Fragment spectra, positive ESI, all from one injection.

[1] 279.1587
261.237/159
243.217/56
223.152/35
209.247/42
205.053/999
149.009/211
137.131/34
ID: The ion is C16H23O4+. This scan alone may not settle the call. Some main peaks are unassigned, so the spectrum may be mixed. Retention 9.5 min.

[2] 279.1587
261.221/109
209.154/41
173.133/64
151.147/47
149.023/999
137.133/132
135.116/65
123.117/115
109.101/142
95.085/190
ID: Ion C16H23O4+, likely [M+H]+ of C16H22O4; structure open. Class: Benzene and substituted derivatives. Confidence 0.99. Retention 9.5 min.
Peak assignments: 209.154 C13H21O2+ (loss of C3H2O2); 151.147 C11H19+; 149.023 C8H5O3+; 137.133 C10H17+; 135.116 C10H15+; 123.117 C9H15+; 109.101 C8H13+; 95.085 C7H11+
Candidates for C16H22O4 [M+H]+, with the chance of each: Dibutyl phthalate, CCCCOC(=O)c1ccccc1C(=O)OCCCC (30%); Diisobutyl phthalate, CC(C)COC(=O)c1ccccc1C(=O)OCC(C)C (10%); MEHP, CCCCC(CC)COC(=O)c1ccccc1C(=O)O (4%); something else (56%)

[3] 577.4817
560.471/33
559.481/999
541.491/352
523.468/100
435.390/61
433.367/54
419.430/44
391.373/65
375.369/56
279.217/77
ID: Tentative composition C36H65O5+. Some main peaks are unassigned, so the spectrum may be mixed. Retention 8.4 min.

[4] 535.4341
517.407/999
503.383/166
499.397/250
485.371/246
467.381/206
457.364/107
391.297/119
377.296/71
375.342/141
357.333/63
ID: Tentative composition C33H59O5+. This scan alone may not settle the call. Some main peaks are unassigned, so the spectrum may be mixed. Retention 9.3 min.

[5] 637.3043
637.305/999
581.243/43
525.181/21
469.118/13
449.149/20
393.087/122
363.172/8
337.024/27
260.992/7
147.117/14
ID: Neutral losses: C4H8 to 581.243. Low-mass fragments fit 147.117 C11H15+. Candidate ion formulas, none certain: C33H51O8P2+ 0.25. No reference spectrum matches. Retention 9.7 min.

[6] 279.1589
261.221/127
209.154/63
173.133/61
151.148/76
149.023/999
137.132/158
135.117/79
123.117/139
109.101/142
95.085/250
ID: Ion C16H23O4+, likely [M+H]+ of C16H22O4; structure open. Confidence 0.99. Retention 9.0 min.
Peak assignments: 209.154 C13H21O2+ (loss of C3H2O2); 173.133 C13H17+; 151.148 C11H19+; 149.023 C8H5O3+; 137.132 C10H17+; 135.117 C10H15+; 123.117 C9H15+; 109.101 C8H13+; 95.085 C7H11+
Candidates for C16H22O4 [M+H]+, with the chance of each: Dibutyl phthalate, CCCCOC(=O)c1ccccc1C(=O)OCCCC (30%); Diisobutyl phthalate, CC(C)COC(=O)c1ccccc1C(=O)OCC(C)C (10%); MEHP, CCCCC(CC)COC(=O)c1ccccc1C(=O)O (4%); something else (56%)

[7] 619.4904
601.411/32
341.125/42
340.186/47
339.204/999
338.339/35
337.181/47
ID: Tentative composition C36H68NaO6+. This scan alone may not settle the call. Some main peaks are unassigned, so the spectrum may be mixed. Retention 9.6 min.

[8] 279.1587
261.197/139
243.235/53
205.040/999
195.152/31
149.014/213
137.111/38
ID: The ion is C16H23O4+. This scan alone may not settle the call. Some main peaks are unassigned, so the spectrum may be mixed. Retention 9.6 min.

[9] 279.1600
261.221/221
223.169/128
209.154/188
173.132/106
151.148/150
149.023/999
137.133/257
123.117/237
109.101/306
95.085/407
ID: Ion C16H23O4+, likely [M+H]+ of C16H22O4; structure open. Class: Benzene and substituted derivatives. Confidence 0.97. Retention 8.6 min.
Peak assignments: 223.169 C14H23O2+ (loss of C2O2); 209.154 C13H21O2+ (loss of C3H2O2); 173.132 C13H17+; 151.148 C11H19+; 149.023 C8H5O3+; 137.133 C10H17+; 123.117 C9H15+; 109.101 C8H13+; 95.085 C7H11+
Candidates for C16H22O4 [M+H]+, with the chance of each: Dibutyl phthalate, CCCCOC(=O)c1ccccc1C(=O)OCCCC (30%); Diisobutyl phthalate, CC(C)COC(=O)c1ccccc1C(=O)OCC(C)C (10%); MEHP, CCCCC(CC)COC(=O)c1ccccc1C(=O)O (4%); something else (56%)

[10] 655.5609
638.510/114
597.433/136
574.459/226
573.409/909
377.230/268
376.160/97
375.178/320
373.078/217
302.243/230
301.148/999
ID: Tentative composition C38H75N2O6+. This scan alone may not settle the call. Retention 9.0 min.

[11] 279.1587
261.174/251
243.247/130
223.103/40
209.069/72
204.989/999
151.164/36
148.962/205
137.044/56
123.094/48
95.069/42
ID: The ion is C16H23O4+. This scan alone may not settle the call. Some main peaks are unassigned, so the spectrum may be mixed. Retention 8.4 min.

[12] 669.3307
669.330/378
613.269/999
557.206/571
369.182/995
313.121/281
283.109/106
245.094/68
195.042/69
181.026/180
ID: Neutral losses: C4H8 to 613.269. Candidate ion formulas, none certain: C41H46N2NaO5+ 0.14. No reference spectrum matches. Retention 9.1 min.

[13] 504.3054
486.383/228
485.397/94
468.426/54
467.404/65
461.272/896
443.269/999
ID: The ion is C23H48NNaO7P+. This scan alone may not settle the call. Some main peaks are unassigned, so the spectrum may be mixed. Retention 9.5 min.

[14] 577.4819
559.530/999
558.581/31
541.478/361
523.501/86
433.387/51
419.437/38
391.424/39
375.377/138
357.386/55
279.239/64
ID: The ion is C36H65O5+. This scan alone may not settle the call. Some main peaks are unassigned, so the spectrum may be mixed. Retention 8.5 min.

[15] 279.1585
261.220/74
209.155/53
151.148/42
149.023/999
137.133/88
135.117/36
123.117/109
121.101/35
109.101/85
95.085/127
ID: Ion C16H23O4+, likely [M+H]+ of C16H22O4; structure open. Confidence 0.95. Retention 9.3 min.
Peak assignments: 151.148 C11H19+; 149.023 C8H5O3+; 137.133 C10H17+; 123.117 C9H15+; 109.101 C8H13+; 95.085 C7H11+
Candidates for C16H22O4 [M+H]+, with the chance of each: Dibutyl phthalate, CCCCOC(=O)c1ccccc1C(=O)OCCCC (30%); Diisobutyl phthalate, CC(C)COC(=O)c1ccccc1C(=O)OCC(C)C (7%); MEHP, CCCCC(CC)COC(=O)c1ccccc1C(=O)O (5%); something else (58%)

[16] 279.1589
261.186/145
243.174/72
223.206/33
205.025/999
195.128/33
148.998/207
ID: The ion is C16H23O4+. This scan alone may not settle the call. Some main peaks are unassigned, so the spectrum may be mixed. Retention 9.0 min.

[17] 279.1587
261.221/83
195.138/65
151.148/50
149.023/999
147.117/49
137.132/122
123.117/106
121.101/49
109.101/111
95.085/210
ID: Ion C16H23O4+, likely [M+H]+ of C16H22O4; structure open. Confidence 0.93. Retention 9.6 min.
Peak assignments: 195.138 C12H19O2+ (loss of C4H4O2); 151.148 C11H19+; 149.023 C8H5O3+; 147.117 C11H15+; 137.132 C10H17+; 123.117 C9H15+; 121.101 C9H13+; 109.101 C8H13+; 95.085 C7H11+
Candidates for C16H22O4 [M+H]+, with the chance of each: Dibutyl phthalate, CCCCOC(=O)c1ccccc1C(=O)OCCCC (30%); Diisobutyl phthalate, CC(C)COC(=O)c1ccccc1C(=O)OCC(C)C (7%); MEHP, CCCCC(CC)COC(=O)c1ccccc1C(=O)O (5%); something else (58%)

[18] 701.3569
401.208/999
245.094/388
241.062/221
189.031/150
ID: Tentative composition C35H59O10P2+. Confidence 0.75. Retention 8.7 min.
Peak assignments: 401.208 C20H34O6P+; 245.094 C11H18O4P+; 241.062 C11H14O4P+; 189.031 C7H10O4P+

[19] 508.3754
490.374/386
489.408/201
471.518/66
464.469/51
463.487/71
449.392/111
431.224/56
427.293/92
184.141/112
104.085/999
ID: Tentative composition C26H55NO6P+. Some main peaks are unassigned, so the spectrum may be mixed. Retention 8.5 min.

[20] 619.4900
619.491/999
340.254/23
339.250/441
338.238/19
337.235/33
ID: Tentative composition C36H68NaO6+. Confidence 0.61. Retention 8.8 min.
Peak assignments: 619.491 C36H68NaO6+ precursor; 339.250 C18H36NaO4+; 337.235 C18H34NaO4+

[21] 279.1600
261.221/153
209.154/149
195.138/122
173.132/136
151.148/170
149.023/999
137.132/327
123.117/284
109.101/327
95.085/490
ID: Ion C16H23O4+, likely [M+H]+ of C16H22O4; structure open. Confidence 0.98. Retention 8.7 min.
Peak assignments: 209.154 C13H21O2+ (loss of C3H2O2); 195.138 C12H19O2+ (loss of C4H4O2); 173.132 C13H17+; 151.148 C11H19+; 149.023 C8H5O3+; 137.132 C10H17+; 123.117 C9H15+; 109.101 C8H13+; 95.085 C7H11+
Candidates for C16H22O4 [M+H]+, with the chance of each: Dibutyl phthalate, CCCCOC(=O)c1ccccc1C(=O)OCCCC (30%); Diisobutyl phthalate, CC(C)COC(=O)c1ccccc1C(=O)OCC(C)C (10%); MEHP, CCCCC(CC)COC(=O)c1ccccc1C(=O)O (4%); something else (56%)

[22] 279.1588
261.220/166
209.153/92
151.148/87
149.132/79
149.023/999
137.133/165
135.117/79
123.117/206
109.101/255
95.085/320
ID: Ion C16H23O4+, likely [M+H]+ of C16H22O4; structure open. This scan alone may not settle the call. Confidence 0.90. Retention 8.9 min.
Peak assignments: 209.153 C13H21O2+ (loss of C3H2O2); 151.148 C11H19+; 149.132 C11H17+; 149.023 C8H5O3+; 137.133 C10H17+; 135.117 C10H15+; 123.117 C9H15+; 109.101 C8H13+; 95.085 C7H11+
Candidates for C16H22O4 [M+H]+, with the chance of each: Dibutyl phthalate, CCCCOC(=O)c1ccccc1C(=O)OCCCC (18%); Diisobutyl phthalate, CC(C)COC(=O)c1ccccc1C(=O)OCC(C)C (10%); MEHP, CCCCC(CC)COC(=O)c1ccccc1C(=O)O (5%); Octyl hydrogen phthalate, CCCCCCCCOC(=O)c1ccccc1C(=O)O (4%); something else (63%)

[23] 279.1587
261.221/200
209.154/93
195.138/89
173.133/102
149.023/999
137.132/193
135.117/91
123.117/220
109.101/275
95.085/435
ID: Ion C16H23O4+, likely [M+H]+ of C16H22O4; structure open. This scan alone may not settle the call. Confidence 0.93. Retention 8.4 min.
Peak assignments: 209.154 C13H21O2+ (loss of C3H2O2); 195.138 C12H19O2+ (loss of C4H4O2); 173.133 C13H17+; 149.023 C8H5O3+; 137.132 C10H17+; 135.117 C10H15+; 123.117 C9H15+; 109.101 C8H13+; 95.085 C7H11+
Candidates for C16H22O4 [M+H]+, with the chance of each: Dibutyl phthalate, CCCCOC(=O)c1ccccc1C(=O)OCCCC (14%); Octyl hydrogen phthalate, CCCCCCCCOC(=O)c1ccccc1C(=O)O (4%); something else (82%)

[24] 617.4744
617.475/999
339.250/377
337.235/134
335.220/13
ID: Tentative composition C36H66NaO6+. Confidence 0.68. Retention 8.8 min.
Peak assignments: 617.475 C36H66NaO6+ precursor; 339.250 C18H36NaO4+; 337.235 C18H34NaO4+

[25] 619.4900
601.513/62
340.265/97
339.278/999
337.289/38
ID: Tentative composition C36H68NaO6+. This scan alone may not settle the call. Retention 8.8 min.

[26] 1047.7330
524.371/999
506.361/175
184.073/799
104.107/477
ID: The ion is C52H109N2O14P2+. Confidence 0.99. Retention 9.2 min.
Peak assignments: 184.073 C5H15NO4P+; 104.107 C5H14NO+

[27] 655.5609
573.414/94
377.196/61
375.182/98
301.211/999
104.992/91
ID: Tentative composition C38H75N2O6+. This scan alone may not settle the call. Confidence 0.73. Retention 9.0 min.
Peak assignments: 301.211 C15H29N2O4+

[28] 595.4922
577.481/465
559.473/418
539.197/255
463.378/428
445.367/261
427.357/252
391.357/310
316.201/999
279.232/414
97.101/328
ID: Tentative composition C36H67O6+. This ion alone may not settle the call. Confidence 0.88. Retention 8.5 min.
Peak assignments: 577.481 C36H65O5+ (loss of H2O); 559.473 C36H63O4+ (loss of 2 H2O); 463.378 C29H51O4+; 391.357 C26H47O2+; 279.232 C18H31O2+; 97.101 C7H13+

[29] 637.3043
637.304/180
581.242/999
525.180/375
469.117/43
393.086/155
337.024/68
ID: [M+H]+ of C33H50O8P2; best candidate, uncertain: CC(C)(C)c1ccc(OP2(=O)OCC3(CO2)COP(=O)(Oc2ccc(C(C)(C)C)cc2C(C)(C)C)OC3)c(C(C)(C)C)c1. This scan alone may not settle the call. Confidence 0.54. Retention 8.7 min.
Peak assignments: 637.304 C33H51O8P2+ precursor; 581.242 C29H43O8P2+ (loss of C4H8); 525.180 C25H35O8P2+; 469.117 C21H27O8P2+; 393.086 C15H23O8P2+; 337.024 C11H15O8P2+
Candidates for C33H50O8P2 [M+H]+, with the chance of each: CC(C)(C)c1ccc(OP2(=O)OCC3(CO2)COP(=O)(Oc2ccc(C(C)(C)C)cc2C(C)(C)C)OC3)c(C(C)(C)C)c1 (54%); something else (46%)

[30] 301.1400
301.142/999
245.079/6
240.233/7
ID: Tentative composition C16H22NaO4+. This scan alone may not settle the call. Retention 9.1 min.

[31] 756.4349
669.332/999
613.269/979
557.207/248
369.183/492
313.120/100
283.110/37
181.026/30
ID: Candidate ion formulas, none certain: C48H58N3O5+ 0.08. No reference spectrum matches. Retention 8.4 min.

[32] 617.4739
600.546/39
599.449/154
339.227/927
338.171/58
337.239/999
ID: Tentative composition C36H66NaO6+. Retention 8.5 min.

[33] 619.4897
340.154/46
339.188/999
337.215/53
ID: Tentative composition C36H68NaO6+. This scan alone may not settle the call. Some main peaks are unassigned, so the spectrum may be mixed. Retention 9.0 min.

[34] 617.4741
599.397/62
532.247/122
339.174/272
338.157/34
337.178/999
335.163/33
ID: Candidate ion formulas, none certain: C36H66NaO6+ 0.11. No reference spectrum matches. Retention 8.3 min.

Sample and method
Sample origin: Homo sapiens
MS platform: LTQ Velos ETD
Material: blood plasma
Method: LC-MS/MS lipidomics, positive mode
Clinical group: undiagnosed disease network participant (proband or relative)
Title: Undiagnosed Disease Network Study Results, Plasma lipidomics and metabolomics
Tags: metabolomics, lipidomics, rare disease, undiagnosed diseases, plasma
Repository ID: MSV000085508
